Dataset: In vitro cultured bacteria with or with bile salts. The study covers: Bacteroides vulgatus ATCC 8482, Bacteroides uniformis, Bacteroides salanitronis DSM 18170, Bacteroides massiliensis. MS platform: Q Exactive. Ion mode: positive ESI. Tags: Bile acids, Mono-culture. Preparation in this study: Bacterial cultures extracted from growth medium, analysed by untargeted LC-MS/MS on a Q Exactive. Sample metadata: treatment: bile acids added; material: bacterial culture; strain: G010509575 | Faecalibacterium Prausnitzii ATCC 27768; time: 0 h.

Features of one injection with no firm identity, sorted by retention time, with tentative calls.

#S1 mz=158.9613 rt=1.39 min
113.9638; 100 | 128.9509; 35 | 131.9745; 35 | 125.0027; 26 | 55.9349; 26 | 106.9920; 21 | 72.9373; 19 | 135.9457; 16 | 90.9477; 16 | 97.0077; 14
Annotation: Likely inorganic or metal-containing ion. Confidence 0.80.

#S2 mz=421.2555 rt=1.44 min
148.0606; 100 "C5H10NO4+" | 136.0760; 83 "C8H10NO+" | 70.0655; 75 "C4H8N+" | 84.0445; 66 "C4H6NO+" | 421.2561; 62 "C20H33N6O4+ (precursor)" | 247.1078; 62 "C13H15N2O3+ (loss of C7H18N4O)" | 102.0551; 58 "C4H8NO2+" | 130.0501; 52 "C5H8NO3+" | 86.0965; 40 "C5H12N+" | 129.1025; 38 "C6H13N2O+"
Annotation: Tentatively Arg-Val-Phe, CC(C)C(NC(=O)C(N)CCCN=C(N)N)C(=O)NC(Cc1ccccc1)C(=O)O or a related isomer (C20H32N6O4, [M+H]+). Confidence 0.51.
Candidates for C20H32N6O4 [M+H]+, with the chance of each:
  Arg-Val-Phe, CC(C)C(NC(=O)C(N)CCCN=C(N)N)C(=O)NC(Cc1ccccc1)C(=O)O, p=0.42
  not listed, p=0.58

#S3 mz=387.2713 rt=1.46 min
70.0654; 100 "C4H8N+" | 229.1547; 71 "C11H21N2O3+ (loss of C6H14N4O)" | 86.0965; 54 "C5H12N+" | 387.2710; 32 "C17H35N6O4+ (precursor)" | 72.0811; 32 "C4H10N+" | 129.1024; 26 "C6H13N2O+" | 84.0809; 22 "C5H10N+" | 274.1869; 21 "C11H24N5O3+ (loss of C6H11NO)" | 129.0661; 17 "C5H9N2O2+" | 155.0820; 13 "C7H11N2O2+"
Annotation: Best ion formula, uncertain: C17H35N6O4+. Confidence 0.64.
